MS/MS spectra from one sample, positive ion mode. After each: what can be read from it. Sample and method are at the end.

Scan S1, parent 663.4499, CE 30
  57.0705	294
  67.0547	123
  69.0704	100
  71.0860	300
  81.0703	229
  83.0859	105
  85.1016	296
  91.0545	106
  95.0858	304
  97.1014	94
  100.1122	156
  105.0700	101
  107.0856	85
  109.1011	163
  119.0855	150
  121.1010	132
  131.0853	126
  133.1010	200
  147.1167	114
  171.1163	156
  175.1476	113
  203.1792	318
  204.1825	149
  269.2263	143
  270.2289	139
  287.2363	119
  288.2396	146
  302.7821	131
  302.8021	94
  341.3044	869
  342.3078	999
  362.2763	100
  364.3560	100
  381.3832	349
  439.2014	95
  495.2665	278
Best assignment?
Unassigned. The spectrum may be mixed. Elutes at 15.3 min.

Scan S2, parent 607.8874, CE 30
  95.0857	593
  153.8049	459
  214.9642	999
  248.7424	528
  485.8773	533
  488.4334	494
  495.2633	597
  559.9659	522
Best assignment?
Likely inorganic or metal-containing ion. Elutes at 15.3 min.

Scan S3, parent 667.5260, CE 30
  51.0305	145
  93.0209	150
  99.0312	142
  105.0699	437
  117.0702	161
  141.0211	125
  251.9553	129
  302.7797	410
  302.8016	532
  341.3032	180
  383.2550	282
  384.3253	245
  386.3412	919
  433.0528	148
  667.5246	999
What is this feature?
Not annotated. The spectrum may be mixed. Elutes at 15.3 min.

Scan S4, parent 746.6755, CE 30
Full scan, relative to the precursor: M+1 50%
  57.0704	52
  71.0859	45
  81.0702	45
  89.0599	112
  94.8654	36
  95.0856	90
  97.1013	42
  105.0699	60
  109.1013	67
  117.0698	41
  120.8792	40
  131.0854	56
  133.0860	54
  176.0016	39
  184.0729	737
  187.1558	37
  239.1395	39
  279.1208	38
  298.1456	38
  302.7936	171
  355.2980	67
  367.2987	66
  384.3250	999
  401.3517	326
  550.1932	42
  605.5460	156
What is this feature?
No annotation. Elutes at 15.3 min.

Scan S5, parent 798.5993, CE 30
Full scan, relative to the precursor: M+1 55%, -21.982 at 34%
  57.0705	375 C4H9+
  67.0549	171 C5H7+
  71.0861	312 C5H11+
  72.8763	122
  81.0703	525 C6H9+
  85.1015	354 C6H13+
  93.0703	218 C7H9+
  95.0857	448 C7H11+
  97.1015	227 C7H13+
  103.9360	121
  107.0855	249 C8H11+
  109.1014	179 C8H13+
  114.1282	153 C7H16N+
  121.1011	168 C9H13+
  123.1166	181 C9H15+
  125.0959	115 C8H13O+
  135.1169	160 C10H15+
  162.9850	131
  184.0729	755 C5H15NO4P+
  196.1415	153
  205.1951	147 C15H25+
  247.0127	123
  302.7936	293
  307.8298	145
  362.3823	130
  573.2475	158
  657.5805	999
Best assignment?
Ion formula C45H85NO8P+; adduct and structure open. Class: Glycerophospholipids. Elutes at 15.3 min.

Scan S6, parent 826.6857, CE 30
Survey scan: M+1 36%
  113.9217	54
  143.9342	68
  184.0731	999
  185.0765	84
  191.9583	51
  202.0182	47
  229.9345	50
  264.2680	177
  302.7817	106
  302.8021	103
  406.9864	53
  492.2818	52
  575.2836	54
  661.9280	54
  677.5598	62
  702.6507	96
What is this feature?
Tentatively the lipid SM 43:3;O2 (C48H93N2O6P, [M+H]+). What was isolated is the M+1 isotope of that ion. Elutes at 15.3 min.

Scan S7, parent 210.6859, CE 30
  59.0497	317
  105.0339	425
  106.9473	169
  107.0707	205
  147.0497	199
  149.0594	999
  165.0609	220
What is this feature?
No confident match or formula. The spectrum may be mixed. Elutes at 15.3 min.

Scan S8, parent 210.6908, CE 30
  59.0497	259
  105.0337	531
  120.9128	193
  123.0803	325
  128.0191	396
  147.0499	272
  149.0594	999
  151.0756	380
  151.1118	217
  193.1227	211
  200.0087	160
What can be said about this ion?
No annotation. The spectrum may be mixed. Elutes at 15.3 min.

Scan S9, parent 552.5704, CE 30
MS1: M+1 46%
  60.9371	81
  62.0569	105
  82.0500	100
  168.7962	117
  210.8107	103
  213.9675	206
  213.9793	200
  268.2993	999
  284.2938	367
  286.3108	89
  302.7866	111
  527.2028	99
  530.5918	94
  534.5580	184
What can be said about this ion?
Tentative composition C36H74NO2+. Elutes at 15.3 min.

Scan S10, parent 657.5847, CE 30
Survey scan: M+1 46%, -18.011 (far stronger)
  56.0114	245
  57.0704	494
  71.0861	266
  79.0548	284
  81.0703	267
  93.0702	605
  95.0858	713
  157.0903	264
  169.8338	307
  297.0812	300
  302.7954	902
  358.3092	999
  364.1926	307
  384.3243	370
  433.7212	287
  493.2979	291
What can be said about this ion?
Not annotated. Elutes at 15.3 min.

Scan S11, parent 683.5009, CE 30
  57.0705	134 C4H9+
  63.9828	70
  67.0548	78 C5H7+
  81.0702	121 C6H9+
  95.0856	143 C7H11+
  100.1119	72
  105.0699	230 C8H9+
  109.1012	113 C8H13+
  117.0697	127 C9H9+
  131.0856	179 C10H11+
  145.1006	95 C11H13+
  149.9397	69
  154.9284	76
  201.1636	76 C15H21+
  215.7665	66
  302.7936	323
  333.0784	70
  355.2986	224
  382.3853	123
  383.3879	89
  384.3253	999
  441.1737	74
  495.4447	77
  634.6529	75
Best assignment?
Tentative composition C41H72KO5+. The spectrum may be mixed. Elutes at 15.3 min.

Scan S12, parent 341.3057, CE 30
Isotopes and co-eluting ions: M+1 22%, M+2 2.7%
  57.0340	380 C3H5O+
  57.0705	920 C4H9+
  57.9118	421
  71.0860	999 C5H11+
  81.0703	573 C6H9+
  85.1015	868 C6H13+
  95.0857	847 C7H11+
  254.0950	399
  300.0613	370
  302.7862	542
Identity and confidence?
Probably MG 18:0, C21H42O4, as [M+H-H2O]+. Elutes at 15.3 min.

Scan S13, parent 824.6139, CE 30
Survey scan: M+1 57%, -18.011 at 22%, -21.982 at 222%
  62.0351	146
  67.0548	258 C5H7+
  69.0705	133 C5H9+
  70.9245	148
  71.0860	191 C5H11+
  71.9729	118
  81.0702	335 C6H9+
  83.0858	318 C6H11+
  85.1015	155 C6H13+
  95.0858	402 C7H11+
  109.1011	318 C8H13+
  121.1012	268 C9H13+
  131.0854	179 C10H11+
  163.1477	150 C12H19+
  184.0730	999 C5H15NO4P+
  212.0590	184
  212.0715	740 C13H10NO2+
  230.1986	131
  292.3535	135
  394.9458	119
  475.7539	130
  479.1524	133
  683.5947	905
  821.3784	126
Best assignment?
Tentative composition C47H87NO8P+. This scan alone may not settle the call. Elutes at 15.3 min.

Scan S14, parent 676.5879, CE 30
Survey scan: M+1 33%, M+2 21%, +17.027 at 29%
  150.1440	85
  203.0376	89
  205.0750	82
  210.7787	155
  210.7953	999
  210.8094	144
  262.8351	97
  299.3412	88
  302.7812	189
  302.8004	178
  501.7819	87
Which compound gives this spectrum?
Likely inorganic or metal-containing ion. Elutes at 15.3 min.

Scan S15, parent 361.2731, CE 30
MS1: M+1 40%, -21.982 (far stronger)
  56.0353	251
  67.0548	542 C5H7+
  69.0703	302 C5H9+
  81.0702	275 C6H9+
  91.0546	338 C7H7+
  92.9291	244
  93.0702	417 C7H9+
  95.0858	735 C7H11+
  105.0700	373 C8H9+
  107.0857	222 C8H11+
  109.1013	388 C8H13+
  119.0855	547 C9H11+
  121.1014	329 C9H13+
  129.0544	287 C6H9O3+
  131.0852	332 C10H11+
  133.1010	425 C10H13+
  173.1324	263 C13H17+ loss of C10H20O3
  203.1791	464 C15H23+ loss of C8H14O3
  218.9806	239
  220.8841	235
  243.2113	277 C18H27+ loss of C5H10O3
  269.2259	545
  287.2354	339
  302.7910	977
  361.2727	999 C23H37O3+ precursor
Best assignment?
Ion formula C23H37O3+; adduct and structure open. Class: Glycerolipids. Elutes at 15.3 min.

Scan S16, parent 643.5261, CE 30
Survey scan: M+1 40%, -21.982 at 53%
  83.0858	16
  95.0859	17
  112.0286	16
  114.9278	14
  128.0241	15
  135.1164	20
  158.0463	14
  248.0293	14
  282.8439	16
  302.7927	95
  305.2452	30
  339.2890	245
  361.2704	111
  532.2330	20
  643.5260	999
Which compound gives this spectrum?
Ion formula C39H72NaO5+; adduct and structure open. Elutes at 15.3 min.

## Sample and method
MS platform: Thermo Q Exactive HF-X Orbitrap
Method: data-dependent MS2, positive mode
Run type: pooled QC
Run details: material: Hep3B Cells; chromatography: Reversed phase; Thermo Accucore C30 (150 x 2.1mm,2.6um)
Title: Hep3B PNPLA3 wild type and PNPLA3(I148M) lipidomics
